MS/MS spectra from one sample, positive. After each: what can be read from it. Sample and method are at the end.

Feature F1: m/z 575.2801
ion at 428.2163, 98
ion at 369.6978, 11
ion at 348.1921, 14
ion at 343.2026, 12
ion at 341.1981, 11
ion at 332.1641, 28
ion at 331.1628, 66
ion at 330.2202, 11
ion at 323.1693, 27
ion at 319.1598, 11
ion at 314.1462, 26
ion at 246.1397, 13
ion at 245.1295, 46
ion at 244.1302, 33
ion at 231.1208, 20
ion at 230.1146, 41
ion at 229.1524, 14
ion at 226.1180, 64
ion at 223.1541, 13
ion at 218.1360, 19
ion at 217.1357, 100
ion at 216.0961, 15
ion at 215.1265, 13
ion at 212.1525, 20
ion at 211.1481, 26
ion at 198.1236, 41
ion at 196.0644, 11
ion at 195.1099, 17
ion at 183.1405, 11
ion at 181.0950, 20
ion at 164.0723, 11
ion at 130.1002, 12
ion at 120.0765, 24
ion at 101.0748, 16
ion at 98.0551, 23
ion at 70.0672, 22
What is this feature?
Tentatively NC(=O)CCC(NC(=O)C1CCCN1C(=O)C1CCCN1C(=O)C(N)Cc1ccccc1)C(=O)NC(CO)C(=O)O or a related isomer (C27H38N6O8, [M+H]+). This scan alone may not settle the call. Confidence 0.68. Elutes at 2.1 min.
Chance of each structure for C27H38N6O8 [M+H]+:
  NC(=O)CCC(NC(=O)C1CCCN1C(=O)C1CCCN1C(=O)C(N)Cc1ccccc1)C(=O)NC(CO)C(=O)O, p=0.68
  something else, p=0.32

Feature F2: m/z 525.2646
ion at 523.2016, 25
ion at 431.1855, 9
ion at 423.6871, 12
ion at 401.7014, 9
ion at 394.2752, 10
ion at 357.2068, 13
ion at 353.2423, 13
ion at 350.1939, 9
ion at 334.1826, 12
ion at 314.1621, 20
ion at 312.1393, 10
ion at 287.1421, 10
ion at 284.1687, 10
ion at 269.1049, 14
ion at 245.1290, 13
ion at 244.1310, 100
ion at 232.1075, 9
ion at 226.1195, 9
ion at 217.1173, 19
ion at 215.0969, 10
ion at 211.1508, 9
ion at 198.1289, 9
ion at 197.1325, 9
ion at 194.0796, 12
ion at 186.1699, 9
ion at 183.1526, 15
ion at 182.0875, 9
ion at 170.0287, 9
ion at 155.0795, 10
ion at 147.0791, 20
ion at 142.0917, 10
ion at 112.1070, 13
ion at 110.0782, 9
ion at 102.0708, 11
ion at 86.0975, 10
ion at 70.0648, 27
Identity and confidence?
C23H37N6O8+; most likely C23H36N6O8 as [M+H]+. No structure assigned. This scan alone may not settle the call. Confidence 0.72. Elutes at 2.2 min.

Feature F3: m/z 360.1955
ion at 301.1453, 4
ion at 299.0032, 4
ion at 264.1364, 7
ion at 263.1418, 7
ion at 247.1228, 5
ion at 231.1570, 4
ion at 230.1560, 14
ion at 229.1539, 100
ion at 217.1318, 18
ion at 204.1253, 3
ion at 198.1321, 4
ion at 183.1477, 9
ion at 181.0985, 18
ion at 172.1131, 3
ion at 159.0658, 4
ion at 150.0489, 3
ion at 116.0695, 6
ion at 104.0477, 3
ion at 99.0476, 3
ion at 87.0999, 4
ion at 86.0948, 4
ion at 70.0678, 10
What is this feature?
Best ion formula, uncertain: C16H30N3O4S+. This scan alone may not settle the call. Confidence 0.50. Elutes at 2.3 min.
Chance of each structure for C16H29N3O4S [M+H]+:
  Met-Pro-Ile, CCC(C)C(NC(=O)C1CCCN1C(=O)C(N)CCSC)C(=O)O, p=0.17
  Met-Pro-Leu, CSCCC(N)C(=O)N1CCCC1C(=O)NC(CC(C)C)C(=O)O, p=0.05
  something else, p=0.78

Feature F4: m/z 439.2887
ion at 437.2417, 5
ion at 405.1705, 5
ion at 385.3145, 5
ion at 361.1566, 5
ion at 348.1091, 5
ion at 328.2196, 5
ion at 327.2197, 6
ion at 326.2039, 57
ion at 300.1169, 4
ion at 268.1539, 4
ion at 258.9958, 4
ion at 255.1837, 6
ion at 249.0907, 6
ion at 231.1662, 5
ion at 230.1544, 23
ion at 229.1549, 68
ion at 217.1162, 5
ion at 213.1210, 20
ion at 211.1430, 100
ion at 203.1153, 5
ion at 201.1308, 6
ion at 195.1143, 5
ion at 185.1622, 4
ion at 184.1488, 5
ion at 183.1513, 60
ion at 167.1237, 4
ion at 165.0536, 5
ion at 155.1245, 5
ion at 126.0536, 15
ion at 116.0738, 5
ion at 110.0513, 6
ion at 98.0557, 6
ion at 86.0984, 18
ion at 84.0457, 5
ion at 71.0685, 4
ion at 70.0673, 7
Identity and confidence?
C22H39N4O5+; most likely C22H38N4O5 as [M+H]+. No structure assigned. Likely class: Polypeptides. This scan alone may not settle the call. Confidence 0.93. Elutes at 2.4 min.
Chance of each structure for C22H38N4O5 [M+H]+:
  CCC(C)C(N)C(=O)N1CCCC1C(=O)NC(CC(C)C)C(=O)N1CCCC1C(=O)O (in silico), p=0.06
  CC(C)CC(N)C(=O)N1CCCC1C(=O)NC(CC(C)C)C(=O)N1CCCC1C(=O)O (in silico), p=0.06
  CCC(C)C(NC(=O)C1CCCN1C(=O)C(N)CC(C)C)C(=O)N1CCCC1C(=O)O (in silico), p=0.04
  something else, p=0.84

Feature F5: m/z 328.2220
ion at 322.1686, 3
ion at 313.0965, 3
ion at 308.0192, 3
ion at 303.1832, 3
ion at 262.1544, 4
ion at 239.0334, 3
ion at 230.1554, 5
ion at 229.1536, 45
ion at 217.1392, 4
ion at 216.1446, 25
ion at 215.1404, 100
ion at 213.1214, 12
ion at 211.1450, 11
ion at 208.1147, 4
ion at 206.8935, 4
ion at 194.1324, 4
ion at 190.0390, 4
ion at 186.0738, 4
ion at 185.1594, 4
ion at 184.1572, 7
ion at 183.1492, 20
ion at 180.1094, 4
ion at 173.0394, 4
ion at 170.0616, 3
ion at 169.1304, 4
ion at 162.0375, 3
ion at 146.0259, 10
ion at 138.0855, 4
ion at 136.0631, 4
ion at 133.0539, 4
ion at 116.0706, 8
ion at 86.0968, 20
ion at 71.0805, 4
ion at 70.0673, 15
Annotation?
Tentatively CCC(C)C(NC(=O)C1CCCN1C(=O)C(N)C(C)C)C(=O)O or a related isomer (C16H29N3O4, [M+H]+). Confidence 0.52. Elutes at 2.2 min.
Chance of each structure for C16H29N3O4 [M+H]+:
  Ile-Pro-Val, CCC(C)C(N)C(=O)N1CCCC1C(=O)NC(C(=O)O)C(C)C, p=0.29
  Leu-Pro-Val, CC(C)CC(N)C(=O)N1CCCC1C(=O)NC(C(=O)O)C(C)C, p=0.10
  CCC(C)C(NC(=O)C1CCCN1C(=O)C(N)C(C)C)C(=O)O, p=0.03
  something else, p=0.58

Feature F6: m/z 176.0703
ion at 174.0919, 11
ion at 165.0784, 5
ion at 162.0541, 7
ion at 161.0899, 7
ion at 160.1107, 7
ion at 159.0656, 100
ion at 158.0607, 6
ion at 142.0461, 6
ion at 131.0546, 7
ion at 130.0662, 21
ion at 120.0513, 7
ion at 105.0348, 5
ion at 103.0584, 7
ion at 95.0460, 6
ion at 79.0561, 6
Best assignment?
Best ion formula, uncertain: C10H10NO2+. Some main peaks are unassigned, so the spectrum may be mixed. Elutes at 2.3 min.

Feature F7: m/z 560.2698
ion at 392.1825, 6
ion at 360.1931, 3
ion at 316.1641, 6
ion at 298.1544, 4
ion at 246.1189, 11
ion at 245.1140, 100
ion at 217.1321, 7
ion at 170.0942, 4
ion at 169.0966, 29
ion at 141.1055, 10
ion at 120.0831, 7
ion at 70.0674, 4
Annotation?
Likely CC(N)C(=O)N1CCCC1C(=O)NC(Cc1ccccc1)C(=O)N1CCCC1C(=O)NC(CCC(=O)O)C(=O)O or a close isomer (C27H37N5O8, [M+H]+). Likely class: Polypeptides. Confidence 0.76. Elutes at 2.3 min.
Chance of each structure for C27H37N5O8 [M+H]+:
  CC(N)C(=O)N1CCCC1C(=O)NC(Cc1ccccc1)C(=O)N1CCCC1C(=O)NC(CCC(=O)O)C(=O)O, p=0.76
  something else, p=0.24

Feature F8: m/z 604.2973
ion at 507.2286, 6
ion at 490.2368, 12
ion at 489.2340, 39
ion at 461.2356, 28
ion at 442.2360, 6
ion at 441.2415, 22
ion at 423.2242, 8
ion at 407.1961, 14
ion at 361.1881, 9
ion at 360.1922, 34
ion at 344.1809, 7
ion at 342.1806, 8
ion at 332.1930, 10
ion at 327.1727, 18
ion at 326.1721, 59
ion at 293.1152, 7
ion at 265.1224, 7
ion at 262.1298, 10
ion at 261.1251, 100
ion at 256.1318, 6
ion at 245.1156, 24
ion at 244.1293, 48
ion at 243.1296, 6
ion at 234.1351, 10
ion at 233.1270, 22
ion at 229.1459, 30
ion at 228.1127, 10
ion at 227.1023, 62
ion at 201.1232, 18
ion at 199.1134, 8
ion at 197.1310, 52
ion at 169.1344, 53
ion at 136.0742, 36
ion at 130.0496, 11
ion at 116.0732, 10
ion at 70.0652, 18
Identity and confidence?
C29H42N5O9+; most likely C29H41N5O9 as [M+H]+. No structure assigned. Confidence 0.75. Elutes at 2.3 min.
Chance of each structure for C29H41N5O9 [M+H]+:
  beta-casochemotide-1, CC(C)C(NC(=O)C1CCCN1C(=O)C(N)Cc1ccc(O)cc1)C(=O)NC(CCC(=O)O)C(=O)N1CCCC1C(=O)O, p=0.32
  CC(C)C(NC(=O)C1CCCN1)C(=O)NC(Cc1ccc(O)cc1)C(=O)NC(CCC(=O)O)C(=O)N1CCCC1C(=O)O (in silico), p=0.06
  something else, p=0.62

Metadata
Source: Pseudomonas aeruginosa
MS platform: microTOF LC
Preparation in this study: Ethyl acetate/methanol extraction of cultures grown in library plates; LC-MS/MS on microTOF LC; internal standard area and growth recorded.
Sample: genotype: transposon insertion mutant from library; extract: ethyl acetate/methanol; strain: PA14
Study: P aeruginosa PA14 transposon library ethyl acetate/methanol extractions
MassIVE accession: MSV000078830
